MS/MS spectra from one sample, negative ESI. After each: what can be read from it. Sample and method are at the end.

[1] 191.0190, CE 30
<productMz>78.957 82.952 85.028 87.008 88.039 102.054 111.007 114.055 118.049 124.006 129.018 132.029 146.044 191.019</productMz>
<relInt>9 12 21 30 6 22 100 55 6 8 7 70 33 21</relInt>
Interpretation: Best ion formula, uncertain: C6H7O7-. This scan alone may not settle the call. Much of the strong signal is not assigned to this ion. RT 74 s.

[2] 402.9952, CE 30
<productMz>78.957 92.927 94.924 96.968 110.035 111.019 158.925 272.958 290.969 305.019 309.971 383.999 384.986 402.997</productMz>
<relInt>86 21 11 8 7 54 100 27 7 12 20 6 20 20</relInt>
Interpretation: The ion is C9H13N2O12P2-. Class: Pyrimidine nucleotides. RT 77 s.
Annotated peaks: m/z 78.957 O3P-; m/z 96.968 H2O4P-; m/z 111.019 C4H3N2O2-; m/z 272.958 C8H5NO6P2-•; m/z 309.971 C4H10NO11P2- (loss of C5H3NO)

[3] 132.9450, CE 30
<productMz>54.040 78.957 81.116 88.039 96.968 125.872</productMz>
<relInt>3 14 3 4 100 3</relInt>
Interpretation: Likely inorganic or metal-containing ion. RT 74 s.

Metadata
Organism or sample type: Homo sapiens
MS platform: Agilent 6545 QTOF
Preparation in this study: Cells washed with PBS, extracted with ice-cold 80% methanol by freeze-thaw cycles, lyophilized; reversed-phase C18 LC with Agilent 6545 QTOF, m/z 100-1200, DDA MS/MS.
Sample metadata: material: breast cancer cells; strain: MDA-MB-231; extract: 80% methanol; genotype: control (empty vector); chromatography: Reversed phase; Agilent InfityLab Poroshell 120 SB-C18 (100 x 2.1mm, 2.7um)
Project: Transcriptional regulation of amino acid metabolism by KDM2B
